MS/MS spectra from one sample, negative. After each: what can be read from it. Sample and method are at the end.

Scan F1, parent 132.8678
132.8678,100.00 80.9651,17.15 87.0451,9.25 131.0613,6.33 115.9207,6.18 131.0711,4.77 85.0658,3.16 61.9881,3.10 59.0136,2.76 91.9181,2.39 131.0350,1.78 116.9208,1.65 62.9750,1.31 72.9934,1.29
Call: Formula: undetermined. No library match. Elutes at 840 s. Collision energy 30.

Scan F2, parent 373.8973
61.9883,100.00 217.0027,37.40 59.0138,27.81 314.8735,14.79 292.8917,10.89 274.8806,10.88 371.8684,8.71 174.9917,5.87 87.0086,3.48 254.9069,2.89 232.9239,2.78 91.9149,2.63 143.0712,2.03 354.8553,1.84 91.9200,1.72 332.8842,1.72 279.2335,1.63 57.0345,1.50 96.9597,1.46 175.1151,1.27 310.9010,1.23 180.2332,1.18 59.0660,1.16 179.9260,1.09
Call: Likely inorganic or metal-containing ion. (p = 0.80). Elutes at 840 s. Collision energy 30.

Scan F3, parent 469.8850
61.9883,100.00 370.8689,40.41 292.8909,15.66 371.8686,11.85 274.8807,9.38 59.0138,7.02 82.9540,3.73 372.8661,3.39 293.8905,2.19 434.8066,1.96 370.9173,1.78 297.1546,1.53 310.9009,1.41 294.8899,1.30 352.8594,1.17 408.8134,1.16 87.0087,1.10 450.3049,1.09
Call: Likely inorganic or metal-containing ion. (p = 0.80). Elutes at 840 s. Collision energy 30.

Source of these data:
Mass spectrometer: Thermo Q Exactive Orbitrap
Study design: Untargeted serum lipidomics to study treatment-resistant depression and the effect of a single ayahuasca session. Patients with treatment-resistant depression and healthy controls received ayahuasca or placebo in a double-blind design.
Run type: blank
Dataset: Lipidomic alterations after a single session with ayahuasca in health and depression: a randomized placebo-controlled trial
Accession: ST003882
